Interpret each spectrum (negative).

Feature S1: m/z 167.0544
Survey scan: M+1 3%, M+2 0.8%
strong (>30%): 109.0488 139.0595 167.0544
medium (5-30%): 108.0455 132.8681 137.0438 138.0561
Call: Composition C8H8NO3-; not identified further. The selected precursor is its M+1 isotope peak. Retention 540 s.

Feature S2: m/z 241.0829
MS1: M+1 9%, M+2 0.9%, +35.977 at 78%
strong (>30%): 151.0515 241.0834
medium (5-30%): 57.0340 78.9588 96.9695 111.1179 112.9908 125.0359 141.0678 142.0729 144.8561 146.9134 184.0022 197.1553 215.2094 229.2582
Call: Likely formula C10H14N2O5 ([M-H]-, ion C10H13N2O5-). Retention 541 s.

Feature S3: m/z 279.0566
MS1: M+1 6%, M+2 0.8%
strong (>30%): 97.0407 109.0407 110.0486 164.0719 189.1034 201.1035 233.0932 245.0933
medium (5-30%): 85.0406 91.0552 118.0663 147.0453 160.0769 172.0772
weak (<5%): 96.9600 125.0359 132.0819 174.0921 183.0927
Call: [M+Cl]- of C10H14N2O5, probably Thymidine, Cc1cn(C2CC(O)C(CO)O2)c(=O)[nH]c1=O. The selected precursor is its M+2 isotope peak. Retention 565 s.

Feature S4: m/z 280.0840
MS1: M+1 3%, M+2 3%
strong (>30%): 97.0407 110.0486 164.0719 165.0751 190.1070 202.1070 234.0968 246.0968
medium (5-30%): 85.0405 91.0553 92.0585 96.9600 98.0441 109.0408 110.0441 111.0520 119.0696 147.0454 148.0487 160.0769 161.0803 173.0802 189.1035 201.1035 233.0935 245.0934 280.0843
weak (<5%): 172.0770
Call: Composition C13H15N2O3S-; not identified further. The selected precursor is its M+1 isotope peak. Retention 575 s.

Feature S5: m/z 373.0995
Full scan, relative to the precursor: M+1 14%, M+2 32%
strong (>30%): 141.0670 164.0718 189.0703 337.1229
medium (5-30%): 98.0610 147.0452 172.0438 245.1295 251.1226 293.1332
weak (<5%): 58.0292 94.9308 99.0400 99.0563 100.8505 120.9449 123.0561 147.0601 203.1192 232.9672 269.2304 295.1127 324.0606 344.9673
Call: Likely N-acetyl-methionyl-phenylalanine, CSCCC(NC(C)=O)C(=O)NC(Cc1ccccc1)C(=O)O or a close isomer (C16H22N2O4S, [M+Cl]-). Likely class: Carboxylic acids and derivatives. Retention 584 s.
Ranked candidates for C16H22N2O4S [M+Cl]-: N-acetyl-methionyl-phenylalanine, CSCCC(NC(C)=O)C(=O)NC(Cc1ccccc1)C(=O)O, p=71%; none of these, p=29%
Peak assignments: 337.1229 = C16H21N2O4S-; 293.1332 = C15H21N2O2S-; 251.1226 = C13H19N2OS-; 245.1295 = C14H17N2O2-; 203.1192 = C12H15N2O-; 172.0438 = C7H10NO2S-; 164.0718 = C9H10NO2-; 147.0452 = C9H7O2-; 141.0670 = C6H9N2O2-; 98.0610 = C5H8NO-

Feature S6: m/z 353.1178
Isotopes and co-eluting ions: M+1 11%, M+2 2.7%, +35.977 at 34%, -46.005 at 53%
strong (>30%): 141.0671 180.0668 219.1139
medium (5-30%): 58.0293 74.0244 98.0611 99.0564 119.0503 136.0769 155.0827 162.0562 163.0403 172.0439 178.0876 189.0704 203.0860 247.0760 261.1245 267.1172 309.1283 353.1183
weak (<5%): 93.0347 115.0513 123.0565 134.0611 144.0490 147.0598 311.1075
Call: Ion formula probably C16H21N2O5S-. Likely class: Carboxylic acids and derivatives. Retention 587 s.
Peak assignments: 353.1183 = C16H21N2O5S- precursor; 311.1075 = C14H19N2O4S-; 309.1283 = C15H21N2O3S-; 267.1172 = C13H19N2O2S-; 261.1245 = C14H17N2O3-; 247.0760 = C9H15N2O4S-; 219.1139 = C12H15N2O2-; 203.0860 = C8H15N2O2S-; 180.0668 = C9H10NO3-; 178.0876 = C10H12NO2-; 172.0439 = C7H10NO2S-; 163.0403 = C9H7O3-; 162.0562 = C9H8NO2-; 155.0827 = C7H11N2O2-; 147.0598 = C5H11N2OS-; 144.0490 = C6H10NOS-; 141.0671 = C6H9N2O2-; 136.0769 = C8H10NO-; 119.0503 = C8H7O-; 99.0564 = C4H7N2O-; 98.0611 = C5H8NO-; 74.0244 = C2H4NO2-; 58.0293 = C2H4NO-

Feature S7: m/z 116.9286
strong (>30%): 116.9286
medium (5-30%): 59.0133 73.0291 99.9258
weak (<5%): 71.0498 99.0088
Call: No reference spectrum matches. Formula: undetermined. Retention 594 s.

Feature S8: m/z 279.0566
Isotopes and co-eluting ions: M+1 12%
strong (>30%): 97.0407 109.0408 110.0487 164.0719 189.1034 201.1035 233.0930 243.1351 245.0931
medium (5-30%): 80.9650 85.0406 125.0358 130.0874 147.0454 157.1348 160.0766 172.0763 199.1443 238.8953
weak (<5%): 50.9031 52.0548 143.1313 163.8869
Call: Ion formula probably C10H14ClN2O5-. The selected precursor is its M+2 isotope peak. Retention 596 s.

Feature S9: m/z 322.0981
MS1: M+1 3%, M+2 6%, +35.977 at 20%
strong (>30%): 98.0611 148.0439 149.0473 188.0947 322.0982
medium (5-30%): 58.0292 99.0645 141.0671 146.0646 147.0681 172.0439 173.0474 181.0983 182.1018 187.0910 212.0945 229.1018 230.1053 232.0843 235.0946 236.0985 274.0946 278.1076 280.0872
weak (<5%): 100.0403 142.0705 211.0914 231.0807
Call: [M-H]- of C12H22N2O4S2; a weak lead is CSCCC(NC(=O)C(CCSC)NC(C)=O)C(=O)O or something close to it. Likely class: Carboxylic acids and derivatives. The selected precursor is its M+1 isotope peak. Retention 608 s.

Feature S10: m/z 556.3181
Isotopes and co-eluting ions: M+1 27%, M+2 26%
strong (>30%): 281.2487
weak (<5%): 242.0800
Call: A weak lead: LPC 18:1, C26H52NO7P, [M+Cl]-. Retention 646 s.
Peak assignments: 281.2487 = C18H33O2-

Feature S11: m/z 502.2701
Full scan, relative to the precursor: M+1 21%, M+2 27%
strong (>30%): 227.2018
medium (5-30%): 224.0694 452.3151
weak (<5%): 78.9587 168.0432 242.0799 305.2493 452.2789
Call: Likely the lipid LPC 14:0 (C22H46NO7P, [M+Cl]-). Retention 676 s.
Peak assignments: 227.2018 = C14H27O2-

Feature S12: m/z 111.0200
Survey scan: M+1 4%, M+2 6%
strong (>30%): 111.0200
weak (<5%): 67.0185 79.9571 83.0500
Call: Likely formula C4H4N2O2 ([M-H]-, ion C4H3N2O2-). Retention 715 s.

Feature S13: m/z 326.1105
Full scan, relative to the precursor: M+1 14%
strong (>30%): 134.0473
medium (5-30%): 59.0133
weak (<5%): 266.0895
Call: [M+CH3COO]- of C10H13N5O4, probably Adenosine, Nc1ncnc2c1ncn2C1OC(CO)C(O)C1O. Likely class: Purine nucleosides. Retention 717 s.
Ranked candidates for C10H13N5O4 [M+CH3COO]-: Adenosine, Nc1ncnc2c1ncn2C1OC(CO)C(O)C1O, p=72%; none of these, p=28%
Peak assignments: 134.0473 = C5H4N5- deprotonated adenine; 59.0133 = C2H3O2-

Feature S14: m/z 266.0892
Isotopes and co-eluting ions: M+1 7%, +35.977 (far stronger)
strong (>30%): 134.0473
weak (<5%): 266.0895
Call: [M-H]- of C10H13N5O4, probably Adenosine, Nc1ncnc2c1ncn2C1OC(CO)C(O)C1O. Retention 717 s.
Ranked candidates for C10H13N5O4 [M-H]-: Adenosine, Nc1ncnc2c1ncn2C1OC(CO)C(O)C1O, p=78%; none of these, p=22%
Peak assignments: 266.0895 = C10H12N5O4- precursor; 134.0473 = C5H4N5- deprotonated adenine

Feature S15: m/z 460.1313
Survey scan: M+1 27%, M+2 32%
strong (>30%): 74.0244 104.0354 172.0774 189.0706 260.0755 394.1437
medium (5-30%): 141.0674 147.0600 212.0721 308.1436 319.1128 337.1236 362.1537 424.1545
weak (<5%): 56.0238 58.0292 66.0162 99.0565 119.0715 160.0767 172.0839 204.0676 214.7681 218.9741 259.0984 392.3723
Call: Likely formula C19H27N3O6S ([M+Cl]-, ion C19H27ClN3O6S-). Likely class: Polypeptides. This ion alone may not settle the call. Retention 720 s.
Peak assignments: 424.1545 = C19H26N3O6S-; 394.1437 = C18H24N3O5S-; 362.1537 = C18H24N3O3S-; 319.1128 = C16H19N2O3S-; 308.1436 = C15H22N3O2S-; 260.0755 = C14H14NO2S-; 259.0984 = C15H15O4-; 218.9741 = C4H8ClO6S-; 172.0774 = C11H10NO-; 160.0767 = C10H10NO-; 147.0600 = C5H11N2OS-; 141.0674 = C6H9N2O2-; 104.0354 = C3H6NO3-; 74.0244 = C2H4NO2-; 58.0292 = C2H4NO-

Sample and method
Sample origin: Mus musculus
Instrument: Thermo Exactive Plus Orbitrap
Run details: genotype: wild type; method: HILIC, negative mode; material: bone marrow-derived macrophages; treatment: cystine starvation; time: 9 h; chromatography: HILIC; XBridge BEH Amide (150 x 2.1mm, 2.5um)
Project: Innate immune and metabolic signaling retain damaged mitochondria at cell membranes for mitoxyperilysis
